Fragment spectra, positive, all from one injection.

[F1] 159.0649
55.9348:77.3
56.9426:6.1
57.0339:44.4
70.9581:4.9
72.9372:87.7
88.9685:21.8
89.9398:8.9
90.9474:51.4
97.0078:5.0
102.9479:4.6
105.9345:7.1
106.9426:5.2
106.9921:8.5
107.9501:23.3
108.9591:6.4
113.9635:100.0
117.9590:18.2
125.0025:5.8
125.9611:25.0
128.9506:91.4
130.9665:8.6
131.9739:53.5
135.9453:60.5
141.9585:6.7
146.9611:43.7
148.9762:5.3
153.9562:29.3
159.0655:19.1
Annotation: Ion formula probably C7H11O4+. This scan alone may not settle the call. Much of the strong signal is not assigned to this ion. RT = 70 s

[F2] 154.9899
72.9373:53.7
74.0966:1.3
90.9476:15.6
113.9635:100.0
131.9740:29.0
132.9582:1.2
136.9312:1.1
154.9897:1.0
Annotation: Likely inorganic or metal-containing ion. RT = 67 s

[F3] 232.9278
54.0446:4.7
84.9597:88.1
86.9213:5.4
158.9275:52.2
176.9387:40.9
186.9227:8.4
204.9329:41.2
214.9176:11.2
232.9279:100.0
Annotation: Likely inorganic or metal-containing ion. RT = 93 s

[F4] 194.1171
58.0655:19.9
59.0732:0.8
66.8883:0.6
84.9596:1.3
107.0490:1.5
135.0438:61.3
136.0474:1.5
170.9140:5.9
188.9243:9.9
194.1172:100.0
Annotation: [M]+ of C11H16NO2; best candidate, uncertain: (4-carboxyphenyl)methyl-trimethylazanium, C[N+](C)(C)Cc1ccc(C(=O)O)cc1. RT = 49 s.
Chance of each structure for C11H16NO2 [M]+: (4-carboxyphenyl)methyl-trimethylazanium, C[N+](C)(C)Cc1ccc(C(=O)O)cc1 (0.56) | (3-carboxyphenyl)methyl-trimethylazanium, C[N+](C)(C)Cc1cccc(C(=O)O)c1 (0.06) | other (0.38)
Annotated peaks: 58.0655 C3H8N+ | 135.0438 C8H7O2+ loss of C3H9N | 194.1172 C11H16NO2+ (precursor)

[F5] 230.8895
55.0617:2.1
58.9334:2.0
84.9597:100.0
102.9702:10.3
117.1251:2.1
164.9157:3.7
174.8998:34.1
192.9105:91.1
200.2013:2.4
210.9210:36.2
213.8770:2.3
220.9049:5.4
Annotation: Likely inorganic or metal-containing ion. RT = 63 s

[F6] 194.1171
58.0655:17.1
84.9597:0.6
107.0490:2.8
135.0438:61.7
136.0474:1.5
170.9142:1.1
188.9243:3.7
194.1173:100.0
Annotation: [M]+ of C11H16NO2; best candidate, uncertain: (4-carboxyphenyl)methyl-trimethylazanium, C[N+](C)(C)Cc1ccc(C(=O)O)cc1. RT = 80 s.
Chance of each structure for C11H16NO2 [M]+: (4-carboxyphenyl)methyl-trimethylazanium, C[N+](C)(C)Cc1ccc(C(=O)O)cc1 (0.58) | (3-carboxyphenyl)methyl-trimethylazanium, C[N+](C)(C)Cc1cccc(C(=O)O)c1 (0.06) | other (0.36)
Annotated peaks: 58.0655 C3H8N+ | 107.0490 C7H7O+ loss of C4H9NO | 135.0438 C8H7O2+ loss of C3H9N | 194.1173 C11H16NO2+ (precursor)

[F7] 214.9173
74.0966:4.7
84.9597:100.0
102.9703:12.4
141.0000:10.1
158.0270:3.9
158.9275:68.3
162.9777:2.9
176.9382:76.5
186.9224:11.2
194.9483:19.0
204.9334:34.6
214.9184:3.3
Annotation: Likely inorganic or metal-containing ion. RT = 70 s

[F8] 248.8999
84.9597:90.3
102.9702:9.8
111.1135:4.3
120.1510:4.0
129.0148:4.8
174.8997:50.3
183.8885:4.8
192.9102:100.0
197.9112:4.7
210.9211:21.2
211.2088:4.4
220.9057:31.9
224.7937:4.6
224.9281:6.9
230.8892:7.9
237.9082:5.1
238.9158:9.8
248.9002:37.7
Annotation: Likely inorganic or metal-containing ion. RT = 93 s

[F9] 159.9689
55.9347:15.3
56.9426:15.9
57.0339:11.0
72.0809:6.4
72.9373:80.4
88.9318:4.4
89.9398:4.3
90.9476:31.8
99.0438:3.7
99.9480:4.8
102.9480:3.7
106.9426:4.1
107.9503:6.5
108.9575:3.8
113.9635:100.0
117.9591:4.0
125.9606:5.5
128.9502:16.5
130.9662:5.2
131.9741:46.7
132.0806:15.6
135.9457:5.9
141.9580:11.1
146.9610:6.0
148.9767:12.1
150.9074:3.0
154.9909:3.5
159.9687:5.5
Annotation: Likely inorganic or metal-containing ion. RT = 53 s

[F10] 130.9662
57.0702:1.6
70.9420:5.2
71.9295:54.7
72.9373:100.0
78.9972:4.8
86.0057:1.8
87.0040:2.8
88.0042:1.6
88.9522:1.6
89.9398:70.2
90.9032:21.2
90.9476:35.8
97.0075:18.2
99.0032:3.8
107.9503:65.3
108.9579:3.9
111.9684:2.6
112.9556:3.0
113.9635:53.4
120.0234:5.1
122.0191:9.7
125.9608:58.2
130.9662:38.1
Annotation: Likely inorganic or metal-containing ion. RT = 86 s

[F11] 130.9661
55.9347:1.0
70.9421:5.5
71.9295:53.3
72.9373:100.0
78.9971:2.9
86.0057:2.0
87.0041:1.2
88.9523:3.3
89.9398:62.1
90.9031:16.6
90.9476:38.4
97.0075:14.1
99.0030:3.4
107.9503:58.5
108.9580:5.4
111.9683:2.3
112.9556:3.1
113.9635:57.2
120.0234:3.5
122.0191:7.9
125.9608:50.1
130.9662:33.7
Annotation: Likely inorganic or metal-containing ion. RT = 55 s

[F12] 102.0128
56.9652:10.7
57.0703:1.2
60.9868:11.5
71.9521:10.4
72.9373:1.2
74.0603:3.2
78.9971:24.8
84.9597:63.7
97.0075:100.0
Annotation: Likely inorganic or metal-containing ion. RT = 58 s

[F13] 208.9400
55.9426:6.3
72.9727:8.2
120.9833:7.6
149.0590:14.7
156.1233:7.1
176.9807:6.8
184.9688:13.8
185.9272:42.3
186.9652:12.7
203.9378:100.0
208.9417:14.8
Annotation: Likely inorganic or metal-containing ion. RT = 59 s

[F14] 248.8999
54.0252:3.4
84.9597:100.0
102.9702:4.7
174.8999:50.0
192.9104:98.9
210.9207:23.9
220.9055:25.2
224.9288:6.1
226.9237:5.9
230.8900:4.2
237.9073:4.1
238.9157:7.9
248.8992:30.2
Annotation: Likely inorganic or metal-containing ion. RT = 63 s

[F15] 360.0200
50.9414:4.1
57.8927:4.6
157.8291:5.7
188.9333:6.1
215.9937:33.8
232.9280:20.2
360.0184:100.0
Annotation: Likely inorganic or metal-containing ion. RT = 56 s

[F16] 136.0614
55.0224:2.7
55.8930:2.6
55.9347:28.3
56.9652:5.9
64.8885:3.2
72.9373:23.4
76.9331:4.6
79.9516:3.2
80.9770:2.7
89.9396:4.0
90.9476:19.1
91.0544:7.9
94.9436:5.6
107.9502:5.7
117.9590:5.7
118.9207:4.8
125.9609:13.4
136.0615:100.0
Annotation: Likely inorganic or metal-containing ion. RT = 55 s

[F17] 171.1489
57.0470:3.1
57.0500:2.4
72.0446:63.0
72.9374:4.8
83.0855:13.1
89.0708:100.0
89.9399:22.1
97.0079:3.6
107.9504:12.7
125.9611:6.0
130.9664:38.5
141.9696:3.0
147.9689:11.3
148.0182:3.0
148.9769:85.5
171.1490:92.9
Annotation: [M+H]+ of C9H18N2O; best candidate, uncertain: 3-Cyclohexyl-1,1-dimethylurea, CN(C)C(=O)NC1CCCCC1. RT = 67 s.
Chance of each structure for C9H18N2O [M+H]+: 3-Cyclohexyl-1,1-dimethylurea, CN(C)C(=O)NC1CCCCC1 (0.60) | other (0.40)
Annotated peaks: 72.0446 C3H6NO+ loss of C6H13N | 83.0855 C6H11+ loss of C3H8N2O | 89.0708 C3H9N2O+ loss of C6H10 | 171.1490 C9H19N2O+ (precursor)

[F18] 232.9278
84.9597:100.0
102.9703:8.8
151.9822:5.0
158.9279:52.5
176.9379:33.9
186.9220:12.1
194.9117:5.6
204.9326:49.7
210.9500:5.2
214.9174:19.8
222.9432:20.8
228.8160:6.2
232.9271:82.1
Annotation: Likely inorganic or metal-containing ion. RT = 62 s

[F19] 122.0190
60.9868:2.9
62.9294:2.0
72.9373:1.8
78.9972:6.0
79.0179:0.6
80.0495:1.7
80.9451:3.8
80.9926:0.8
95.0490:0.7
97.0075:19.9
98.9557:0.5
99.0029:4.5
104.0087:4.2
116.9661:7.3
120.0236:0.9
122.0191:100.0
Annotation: Neutral losses: H2O to 104.0087. No confident formula. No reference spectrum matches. RT = 43 s

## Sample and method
Organism or sample type: Mus musculus
Acquired on: Q Exactive
Study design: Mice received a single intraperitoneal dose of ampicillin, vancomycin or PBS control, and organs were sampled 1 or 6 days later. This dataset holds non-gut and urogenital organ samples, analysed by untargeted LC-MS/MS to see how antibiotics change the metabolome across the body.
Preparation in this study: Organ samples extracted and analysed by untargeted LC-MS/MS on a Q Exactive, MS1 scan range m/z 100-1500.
This injection: sex: female
Study: ABX 3D Mouse Plates 22-28
